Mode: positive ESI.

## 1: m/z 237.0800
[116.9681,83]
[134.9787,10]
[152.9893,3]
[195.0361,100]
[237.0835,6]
Reads as calcium adduct ion (CaC8H21O3S+). (p = 0.93). Eluted at 29.9 min.

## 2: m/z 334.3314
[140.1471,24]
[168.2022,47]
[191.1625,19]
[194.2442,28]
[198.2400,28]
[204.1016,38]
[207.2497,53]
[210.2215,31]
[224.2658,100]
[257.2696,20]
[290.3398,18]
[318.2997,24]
Tentative composition C19H44NO3+. This ion alone may not settle the call. Eluted at 29.9 min.

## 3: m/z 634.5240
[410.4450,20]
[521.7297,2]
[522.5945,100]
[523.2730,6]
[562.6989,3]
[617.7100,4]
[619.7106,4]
Reads as inorganic or metal-containing ion. A better scan would help confirm this. (p = 0.78). Eluted at 30.0 min.

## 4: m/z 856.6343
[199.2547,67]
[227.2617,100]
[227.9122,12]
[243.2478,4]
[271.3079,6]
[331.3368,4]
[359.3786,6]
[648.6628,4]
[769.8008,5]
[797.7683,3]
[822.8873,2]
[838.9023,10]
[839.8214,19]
Tentative composition C44H90NO14+. A better scan would help confirm this. Much of the strong signal is not assigned to this ion. Eluted at 30.0 min.

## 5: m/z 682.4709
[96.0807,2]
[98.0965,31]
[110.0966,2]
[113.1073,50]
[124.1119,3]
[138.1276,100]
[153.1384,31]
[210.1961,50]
By mass alone: 153.1384 C9H17N2+, 138.1276 C9H16N+, 113.1073 C6H13N2+, 98.0965 C6H12N+. Formula: undetermined. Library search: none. Eluted at 30.1 min.

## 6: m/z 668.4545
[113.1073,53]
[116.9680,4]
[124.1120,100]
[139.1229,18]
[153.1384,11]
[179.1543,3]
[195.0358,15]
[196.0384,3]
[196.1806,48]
By mass alone: 153.1384 C9H17N2+, 139.1229 C8H15N2+, 124.1120 C8H14N+, 113.1073 C6H13N2+. Formula: undetermined. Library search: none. Eluted at 30.2 min.

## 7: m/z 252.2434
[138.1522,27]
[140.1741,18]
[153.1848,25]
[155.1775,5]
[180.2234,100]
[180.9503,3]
The ion is C15H30N3+. A better scan would help confirm this. Much of the strong signal is not assigned to this ion. Eluted at 30.2 min.

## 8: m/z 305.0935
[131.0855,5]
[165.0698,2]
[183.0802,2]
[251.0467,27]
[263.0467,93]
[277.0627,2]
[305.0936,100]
Losses from the precursor: C3H6 to 263.0467. Ranked ion formulas (unconfirmed): C16H18O4P+ 0.59; C17H18ClO3+ 0.26. Top candidate: [M+H]+ of C16H17O4P. Under C16H18O4P+: peaks explained: 263.0467 C13H12O4P+, 251.0467 C12H12O4P+, 131.0855 C10H11+. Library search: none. Eluted at 30.2 min.

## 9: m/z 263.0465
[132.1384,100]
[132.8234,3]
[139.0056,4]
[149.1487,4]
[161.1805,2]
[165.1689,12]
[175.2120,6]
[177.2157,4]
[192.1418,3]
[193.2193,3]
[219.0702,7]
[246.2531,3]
Tentative composition C13H12O4P+. A better scan would help confirm this. Eluted at 30.3 min.

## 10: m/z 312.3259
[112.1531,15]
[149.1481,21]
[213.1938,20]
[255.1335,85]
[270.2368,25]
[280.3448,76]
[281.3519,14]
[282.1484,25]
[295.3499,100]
Tentative composition C20H42NO+. A better scan would help confirm this. Much of the strong signal is not assigned to this ion. Eluted at 30.3 min.

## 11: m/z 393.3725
[95.0856,47] [C7H11+]
[97.1012,21] [C7H13+]
[107.0856,8] [C8H11+]
[109.1012,100] [C8H13+]
[111.1169,16] [C8H15+]
[121.1011,11] [C9H13+]
[123.1168,58] [C9H15+]
[127.1117,8] [C8H15O+]
[135.1169,10] [C10H15+]
[137.0962,9] [C9H13O+]
[137.1323,30] [C10H17+]
[149.0594,6]
[149.1323,11] [C11H17+]
[151.1481,36] [C11H19+]
[163.1480,7] [C12H19+]
[165.1638,10] [C12H21+]
[167.1041,8]
[177.1635,6] [C13H21+]
[191.1792,6] [C14H23+]
[323.2005,7]
[337.2291,67]
[376.2596,19]
Tentative composition C26H49O2+. (p = 0.56). Eluted at 30.3 min.

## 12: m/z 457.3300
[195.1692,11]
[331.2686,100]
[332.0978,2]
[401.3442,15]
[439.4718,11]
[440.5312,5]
Tentative composition C29H45O4+. A better scan would help confirm this. Much of the strong signal is not assigned to this ion. Eluted at 30.4 min.

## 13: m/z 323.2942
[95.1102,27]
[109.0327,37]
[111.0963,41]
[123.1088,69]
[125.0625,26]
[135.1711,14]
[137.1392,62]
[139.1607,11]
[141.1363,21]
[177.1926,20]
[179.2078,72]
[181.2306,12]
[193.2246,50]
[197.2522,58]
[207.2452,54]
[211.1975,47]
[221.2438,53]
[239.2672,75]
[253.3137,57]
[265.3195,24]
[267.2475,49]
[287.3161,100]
The ion is C21H39O2+. A better scan would help confirm this. Much of the strong signal is not assigned to this ion. Eluted at 30.4 min.

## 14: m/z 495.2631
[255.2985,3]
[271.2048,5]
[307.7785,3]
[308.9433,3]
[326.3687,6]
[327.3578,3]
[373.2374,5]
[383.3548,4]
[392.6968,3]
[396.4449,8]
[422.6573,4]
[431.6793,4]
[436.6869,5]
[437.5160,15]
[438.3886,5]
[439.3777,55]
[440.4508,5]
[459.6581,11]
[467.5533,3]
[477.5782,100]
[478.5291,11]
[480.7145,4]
Tentative composition C28H41NaO4P+. This ion alone may not settle the call. Eluted at 30.4 min.

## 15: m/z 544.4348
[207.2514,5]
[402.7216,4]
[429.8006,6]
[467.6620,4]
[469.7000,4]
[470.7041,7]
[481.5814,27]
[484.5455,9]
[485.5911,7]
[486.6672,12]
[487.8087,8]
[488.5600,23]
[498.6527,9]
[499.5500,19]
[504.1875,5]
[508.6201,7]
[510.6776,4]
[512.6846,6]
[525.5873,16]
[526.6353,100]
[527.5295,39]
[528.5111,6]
Tentative composition C34H58NO4+. A better scan would help confirm this. Eluted at 30.5 min.

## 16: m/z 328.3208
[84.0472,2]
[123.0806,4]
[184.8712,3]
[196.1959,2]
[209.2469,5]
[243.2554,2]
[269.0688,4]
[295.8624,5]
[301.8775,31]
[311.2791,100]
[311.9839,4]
The ion is C20H42NO2+. A better scan would help confirm this. Eluted at 30.6 min.

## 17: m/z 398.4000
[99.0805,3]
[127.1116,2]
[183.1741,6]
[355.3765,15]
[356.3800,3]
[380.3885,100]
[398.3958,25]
Losses from the precursor: H2O to 380.3885. Ranked ion formulas (unconfirmed): C25H52NO2+ 0.84. Top candidate: [M+H]+ of C25H51NO2. Under C25H52NO2+: peaks explained: 380.3885 C25H50NO+, 183.1741 C12H23O+. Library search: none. Eluted at 30.6 min.

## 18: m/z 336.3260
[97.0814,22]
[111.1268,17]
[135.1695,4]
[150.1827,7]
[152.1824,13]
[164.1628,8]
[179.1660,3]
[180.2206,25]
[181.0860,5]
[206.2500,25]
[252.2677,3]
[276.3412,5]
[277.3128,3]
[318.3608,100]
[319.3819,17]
Tentative composition C22H42NO+. A better scan would help confirm this. Much of the strong signal is not assigned to this ion. Eluted at 30.6 min.

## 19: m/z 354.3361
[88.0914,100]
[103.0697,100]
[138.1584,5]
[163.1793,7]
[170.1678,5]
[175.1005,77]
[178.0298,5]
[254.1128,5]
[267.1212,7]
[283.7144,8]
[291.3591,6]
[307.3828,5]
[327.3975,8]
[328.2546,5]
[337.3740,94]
The ion is C22H44NO2+. A better scan would help confirm this. Much of the strong signal is not assigned to this ion. Eluted at 30.7 min.

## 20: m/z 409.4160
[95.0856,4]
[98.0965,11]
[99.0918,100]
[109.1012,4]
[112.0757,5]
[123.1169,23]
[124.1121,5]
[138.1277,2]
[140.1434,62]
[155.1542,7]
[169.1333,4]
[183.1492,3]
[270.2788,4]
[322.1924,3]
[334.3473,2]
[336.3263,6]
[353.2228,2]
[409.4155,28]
By mass alone: 155.1542 C9H19N2+, 140.1434 C9H18N+, 123.1169 C9H15+, 99.0918 C5H11N2+, 98.0965 C6H12N+. Ranked ion formulas (unconfirmed): C26H53N2O+ 0.22. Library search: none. Eluted at 30.7 min.

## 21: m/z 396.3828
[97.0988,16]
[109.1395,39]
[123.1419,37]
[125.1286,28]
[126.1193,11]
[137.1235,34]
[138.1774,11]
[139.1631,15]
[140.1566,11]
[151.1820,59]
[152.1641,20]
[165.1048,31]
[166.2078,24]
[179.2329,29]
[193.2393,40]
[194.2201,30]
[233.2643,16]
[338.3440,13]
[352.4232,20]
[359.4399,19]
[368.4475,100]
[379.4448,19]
Tentative composition C25H50NO2+. Much of the strong signal is not assigned to this ion. Eluted at 30.7 min.

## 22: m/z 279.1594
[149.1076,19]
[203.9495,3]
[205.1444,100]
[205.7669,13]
The ion is C16H23O4+. A better scan would help confirm this. Eluted at 30.7 min.

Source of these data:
Organism or sample type: Homo sapiens
MS platform: LTQ Orbitrap Velos
Preparation in this study: MPLEx chloroform/methanol extraction of cell monolayers; lipid (organic) phase analysed by LC-MS/MS on an LTQ Orbitrap Velos, positive mode, HSS T3 column.
Sample metadata: time: 24 h; material: primary human airway epithelial cells; treatment: icMERS-CoV infection; method: lipidomics LC-MS/MS positive mode, HSS T3 column, LTQ Orbitrap Velos
Project: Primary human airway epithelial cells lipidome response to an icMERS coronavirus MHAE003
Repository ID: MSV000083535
